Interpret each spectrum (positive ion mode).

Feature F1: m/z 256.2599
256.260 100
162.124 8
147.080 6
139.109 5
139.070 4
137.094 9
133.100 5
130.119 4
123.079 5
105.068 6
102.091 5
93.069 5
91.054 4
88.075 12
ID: Ion formula C16H34NO+; adduct and structure open. This scan alone may not settle the call. It comes off at 7.8 min.

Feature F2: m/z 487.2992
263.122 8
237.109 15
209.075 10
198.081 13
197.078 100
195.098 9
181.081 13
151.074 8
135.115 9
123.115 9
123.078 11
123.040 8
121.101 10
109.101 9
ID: Tentative composition C29H43O6+. It comes off at 7.9 min.

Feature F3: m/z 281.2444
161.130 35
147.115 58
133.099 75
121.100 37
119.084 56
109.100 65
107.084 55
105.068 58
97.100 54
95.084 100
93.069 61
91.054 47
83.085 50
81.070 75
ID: Ion formula C18H33O2+; adduct and structure open. This scan alone may not settle the call. It comes off at 8.0 min.

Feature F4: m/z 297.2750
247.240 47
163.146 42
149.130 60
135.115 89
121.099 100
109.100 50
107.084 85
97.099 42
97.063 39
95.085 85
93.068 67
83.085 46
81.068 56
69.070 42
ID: Ion C19H37O2+, likely [M+H]+ of C19H36O2; structure open. Likely class: Fatty Acyls. It comes off at 8.1 min.

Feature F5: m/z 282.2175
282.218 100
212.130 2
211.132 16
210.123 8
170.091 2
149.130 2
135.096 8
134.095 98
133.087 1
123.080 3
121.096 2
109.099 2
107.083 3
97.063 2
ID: Tentatively N-phenyl-4-(2,4,4-trimethylpentan-2-yl)aniline, CC(C)(C)CC(C)(C)c1ccc(Nc2ccccc2)cc1 (C20H27N, [M+H]+). Likely class: Benzene and substituted derivatives. It comes off at 8.3 min.
Possible structures for C20H27N [M+H]+ (probability): N-phenyl-4-(2,4,4-trimethylpentan-2-yl)aniline, CC(C)(C)CC(C)(C)c1ccc(Nc2ccccc2)cc1 0.57; DBDPA, CC(C)(C)c1ccc(Nc2ccc(C(C)(C)C)cc2)cc1 0.10; 4-(2-methylheptan-2-yl)-N-phenylaniline, CCCCCC(C)(C)c1ccc(Nc2ccccc2)cc1 0.06; something else 0.27

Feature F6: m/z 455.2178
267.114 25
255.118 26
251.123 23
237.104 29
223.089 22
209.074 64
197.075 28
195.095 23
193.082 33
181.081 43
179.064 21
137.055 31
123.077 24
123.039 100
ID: Tentative composition C21H36NaO9+. This scan alone may not settle the call. Some main peaks are unassigned, so the spectrum may be mixed. It comes off at 9.7 min.

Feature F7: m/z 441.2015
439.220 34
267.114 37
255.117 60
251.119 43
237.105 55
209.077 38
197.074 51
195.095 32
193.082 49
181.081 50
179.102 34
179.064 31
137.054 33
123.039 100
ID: Ranked ion formulas (unconfirmed): C24H29N2O6+ (89% of fragment height). It comes off at 10.0 min.

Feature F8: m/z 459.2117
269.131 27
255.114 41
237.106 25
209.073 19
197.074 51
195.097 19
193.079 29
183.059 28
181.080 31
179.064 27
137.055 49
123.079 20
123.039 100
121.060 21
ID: Ranked ion formulas (unconfirmed): C24H31N2O7+ (92% of fragment height). It comes off at 10.1 min.

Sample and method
Organism or sample type: Mus musculus
Mass spectrometer: maXis
Preparation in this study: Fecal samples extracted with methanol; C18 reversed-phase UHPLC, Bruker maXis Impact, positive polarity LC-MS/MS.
Extract: methanol
Method: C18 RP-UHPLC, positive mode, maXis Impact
Material: feces
Title: SEED Mouse Fecal
